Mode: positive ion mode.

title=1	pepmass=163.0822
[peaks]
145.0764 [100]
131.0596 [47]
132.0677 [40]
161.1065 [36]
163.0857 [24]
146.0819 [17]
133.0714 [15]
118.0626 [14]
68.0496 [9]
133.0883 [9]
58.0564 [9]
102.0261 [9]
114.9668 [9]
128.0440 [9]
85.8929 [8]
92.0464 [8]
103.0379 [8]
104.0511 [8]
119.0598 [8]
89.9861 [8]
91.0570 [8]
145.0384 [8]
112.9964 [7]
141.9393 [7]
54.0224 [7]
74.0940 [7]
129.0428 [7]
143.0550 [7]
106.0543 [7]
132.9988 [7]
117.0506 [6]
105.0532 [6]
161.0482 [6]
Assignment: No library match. No confident formula. Precursor loses CH3NO to 118.0626. Fragments with one fitting formula: 105.0532 C4H9O3+, 103.0379 C4H7O3+. It comes off at 0.6 min.

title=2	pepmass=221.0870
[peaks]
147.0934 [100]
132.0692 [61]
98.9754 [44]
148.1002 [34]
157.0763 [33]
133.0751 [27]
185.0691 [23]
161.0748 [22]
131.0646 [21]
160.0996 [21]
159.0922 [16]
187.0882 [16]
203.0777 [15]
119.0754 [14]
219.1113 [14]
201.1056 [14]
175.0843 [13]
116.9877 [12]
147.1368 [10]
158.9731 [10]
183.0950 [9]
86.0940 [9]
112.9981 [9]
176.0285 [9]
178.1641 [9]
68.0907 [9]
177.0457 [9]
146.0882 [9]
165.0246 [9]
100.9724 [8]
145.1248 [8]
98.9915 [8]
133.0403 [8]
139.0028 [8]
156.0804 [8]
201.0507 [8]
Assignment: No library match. No confident formula. Precursor loses H2O to 203.0777, CH2O2 to 175.0843. It comes off at 0.6 min.

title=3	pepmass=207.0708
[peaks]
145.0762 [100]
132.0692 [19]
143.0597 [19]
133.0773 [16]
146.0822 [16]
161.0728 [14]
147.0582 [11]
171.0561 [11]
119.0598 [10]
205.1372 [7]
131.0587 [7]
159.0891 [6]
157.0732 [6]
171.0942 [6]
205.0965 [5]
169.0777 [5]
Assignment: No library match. Candidate ion formulas, none certain: C9H11N4S+, score 0.12. It comes off at 0.7 min.

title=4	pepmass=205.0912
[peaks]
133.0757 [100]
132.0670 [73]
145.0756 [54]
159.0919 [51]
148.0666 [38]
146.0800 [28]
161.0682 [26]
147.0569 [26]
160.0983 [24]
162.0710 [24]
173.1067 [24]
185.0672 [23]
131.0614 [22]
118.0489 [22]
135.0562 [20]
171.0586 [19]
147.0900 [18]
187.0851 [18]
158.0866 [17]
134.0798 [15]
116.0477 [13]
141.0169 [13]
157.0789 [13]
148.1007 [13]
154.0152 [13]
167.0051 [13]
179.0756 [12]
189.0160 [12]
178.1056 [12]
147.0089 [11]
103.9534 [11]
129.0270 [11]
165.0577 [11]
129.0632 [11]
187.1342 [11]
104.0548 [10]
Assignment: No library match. No confident formula. Fragments with one fitting formula: 146.0800 C6H12NO3+, 118.0489 C4H8NO3+. It comes off at 0.7 min.

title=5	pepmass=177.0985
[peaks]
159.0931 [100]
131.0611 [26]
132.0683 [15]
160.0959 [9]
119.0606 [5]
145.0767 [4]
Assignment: Ion C10H13N2O+, likely [M+H]+ of C10H12N2O; structure open. Confidence 0.90. It comes off at 0.7 min.
Peak assignments: 159.0931: C10H11N2+ (loss of H2O) | 145.0767: C9H9N2+ (loss of CH4O) | 119.0606: C7H7N2+ (loss of C3H6O)
Structure candidates for C10H12N2O [M+H]+, most likely first: 3-(1H-benzimidazol-2-yl)propan-1-ol, OCCCc1nc2ccccc2[nH]1 (45%) | none of these (55%)

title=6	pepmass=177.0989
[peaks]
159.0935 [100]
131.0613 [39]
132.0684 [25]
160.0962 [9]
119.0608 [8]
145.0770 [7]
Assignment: Ion C10H13N2O+, likely [M+H]+ of C10H12N2O; structure open. Confidence 0.90. It comes off at 0.7 min.
Peak assignments: 159.0935: C10H11N2+ (loss of H2O) | 145.0770: C9H9N2+ (loss of CH4O) | 119.0608: C7H7N2+ (loss of C3H6O)
Structure candidates for C10H12N2O [M+H]+, most likely first: 3-(1H-benzimidazol-2-yl)propan-1-ol, OCCCc1nc2ccccc2[nH]1 (45%) | none of these (55%)

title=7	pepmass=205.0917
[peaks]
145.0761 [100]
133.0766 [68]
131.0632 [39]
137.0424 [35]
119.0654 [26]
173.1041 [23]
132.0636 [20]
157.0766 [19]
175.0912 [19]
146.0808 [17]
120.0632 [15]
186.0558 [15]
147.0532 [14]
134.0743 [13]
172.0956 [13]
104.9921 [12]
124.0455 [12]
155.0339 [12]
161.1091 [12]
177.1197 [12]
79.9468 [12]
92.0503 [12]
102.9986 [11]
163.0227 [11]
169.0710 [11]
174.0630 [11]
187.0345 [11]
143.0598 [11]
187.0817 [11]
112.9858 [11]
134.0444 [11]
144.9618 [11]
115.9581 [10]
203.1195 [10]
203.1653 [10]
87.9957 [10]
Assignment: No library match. No confident formula. Precursor loses H2O to 187.0817, 2 H2O to 169.0710. It comes off at 0.9 min.

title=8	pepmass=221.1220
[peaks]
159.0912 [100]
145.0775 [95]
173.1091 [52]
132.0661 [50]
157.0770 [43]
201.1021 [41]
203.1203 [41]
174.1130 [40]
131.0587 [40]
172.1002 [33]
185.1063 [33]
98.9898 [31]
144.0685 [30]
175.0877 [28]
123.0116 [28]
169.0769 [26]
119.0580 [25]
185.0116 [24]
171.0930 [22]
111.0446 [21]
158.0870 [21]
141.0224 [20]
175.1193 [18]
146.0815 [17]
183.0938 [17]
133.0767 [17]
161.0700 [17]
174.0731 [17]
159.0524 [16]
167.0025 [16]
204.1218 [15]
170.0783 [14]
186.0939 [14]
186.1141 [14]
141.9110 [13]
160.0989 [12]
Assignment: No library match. No confident formula. Precursor loses CH2O2 to 175.1193. It comes off at 1.1 min.

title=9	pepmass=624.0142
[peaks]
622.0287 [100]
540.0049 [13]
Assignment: Likely inorganic or metal-containing ion. A better scan would help confirm this. Confidence 0.69. It comes off at 1.3 min.

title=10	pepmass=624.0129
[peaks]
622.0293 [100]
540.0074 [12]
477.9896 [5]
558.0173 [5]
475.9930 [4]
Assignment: Likely inorganic or metal-containing ion. A better scan would help confirm this. Confidence 0.58. It comes off at 1.5 min.

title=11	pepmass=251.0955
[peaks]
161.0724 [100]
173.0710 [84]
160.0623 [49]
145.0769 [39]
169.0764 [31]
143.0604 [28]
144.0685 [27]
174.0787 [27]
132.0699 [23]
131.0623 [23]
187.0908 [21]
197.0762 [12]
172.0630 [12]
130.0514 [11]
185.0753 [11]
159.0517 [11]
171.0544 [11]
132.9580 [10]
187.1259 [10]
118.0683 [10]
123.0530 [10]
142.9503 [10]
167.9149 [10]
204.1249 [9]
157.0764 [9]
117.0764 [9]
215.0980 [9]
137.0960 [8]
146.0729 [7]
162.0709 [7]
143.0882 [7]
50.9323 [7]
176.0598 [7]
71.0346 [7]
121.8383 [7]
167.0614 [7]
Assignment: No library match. Candidate ion formulas, none certain: C11H15N4OS+, score 0.78. Top candidate: [M+H]+ of C11H14N4OS. Under C11H15N4OS+: main product ions: 197.0762 C9H13N2OS+, 185.0753 C8H13N2OS+, 173.0710 C10H9N2O+, 171.0544 C10H7N2O+, 169.0764 C11H9N2+, 167.0614 C11H7N2+, 162.0709 C5H12N3OS+, 161.0724 C9H9N2O+, 157.0764 C10H9N2+, 145.0769 C9H9N2+, 143.0604 C9H7N2+, 137.0960 C9H13O+, 118.0683 C5H12NS+. It comes off at 1.8 min.

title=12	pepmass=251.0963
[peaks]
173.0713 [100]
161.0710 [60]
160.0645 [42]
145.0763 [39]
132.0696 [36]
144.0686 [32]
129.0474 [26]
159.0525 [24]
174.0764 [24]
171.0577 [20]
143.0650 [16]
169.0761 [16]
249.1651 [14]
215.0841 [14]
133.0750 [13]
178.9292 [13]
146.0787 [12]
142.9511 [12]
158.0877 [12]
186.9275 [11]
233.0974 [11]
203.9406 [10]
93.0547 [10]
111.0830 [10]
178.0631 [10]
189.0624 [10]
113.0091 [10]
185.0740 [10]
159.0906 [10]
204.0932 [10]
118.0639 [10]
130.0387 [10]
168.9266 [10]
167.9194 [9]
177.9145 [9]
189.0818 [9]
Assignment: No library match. Candidate ion formulas, none certain: C11H15N4OS+, score 0.09. It comes off at 1.9 min.

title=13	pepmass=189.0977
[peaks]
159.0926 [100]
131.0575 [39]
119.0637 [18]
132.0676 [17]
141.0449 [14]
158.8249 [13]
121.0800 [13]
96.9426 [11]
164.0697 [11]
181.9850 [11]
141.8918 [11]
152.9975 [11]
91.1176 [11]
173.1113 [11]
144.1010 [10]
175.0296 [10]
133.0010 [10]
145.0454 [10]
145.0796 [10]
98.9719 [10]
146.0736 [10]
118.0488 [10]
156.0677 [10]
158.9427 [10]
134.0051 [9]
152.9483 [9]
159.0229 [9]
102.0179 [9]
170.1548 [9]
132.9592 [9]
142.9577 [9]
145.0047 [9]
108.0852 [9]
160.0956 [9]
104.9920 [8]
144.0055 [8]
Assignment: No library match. No confident formula. Fragments with one fitting formula: 118.0488 C4H8NO3+, 102.0179 C3H4NO3+. It comes off at 1.9 min.

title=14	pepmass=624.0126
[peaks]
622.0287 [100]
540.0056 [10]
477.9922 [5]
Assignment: Likely inorganic or metal-containing ion. A better scan would help confirm this. Confidence 0.59. It comes off at 2.0 min.

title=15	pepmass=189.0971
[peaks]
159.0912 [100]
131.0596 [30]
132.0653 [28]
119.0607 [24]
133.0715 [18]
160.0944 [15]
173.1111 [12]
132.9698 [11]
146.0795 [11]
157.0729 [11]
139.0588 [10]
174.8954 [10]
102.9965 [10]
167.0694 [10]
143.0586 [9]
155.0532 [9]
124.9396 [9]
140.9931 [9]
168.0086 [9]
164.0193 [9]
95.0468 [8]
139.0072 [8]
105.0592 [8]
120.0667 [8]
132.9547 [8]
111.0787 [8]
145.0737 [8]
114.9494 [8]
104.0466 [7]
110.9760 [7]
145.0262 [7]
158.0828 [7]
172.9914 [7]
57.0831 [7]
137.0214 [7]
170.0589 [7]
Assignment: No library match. No confident formula. Precursor loses CH4O to 157.0729. Fragments with one fitting formula: 146.0795 C6H12NO3+. It comes off at 2.0 min.

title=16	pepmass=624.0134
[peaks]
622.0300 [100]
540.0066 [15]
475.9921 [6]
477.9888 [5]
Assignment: Likely inorganic or metal-containing ion. A better scan would help confirm this. Confidence 0.60. It comes off at 2.2 min.

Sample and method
Acquired on: impact
Preparation in this study: Sea surface water extracted on C18 or carbon solid phase; aerosol collected as sea spray; injections of 5-20 uL; reversed-phase LC on Bruker maXis Impact QTOF.
Extract: aerosol headspace collection
Method: injection 10 uL
Material: sea spray aerosol
Project: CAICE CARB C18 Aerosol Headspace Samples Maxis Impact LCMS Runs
Keywords: CAICE
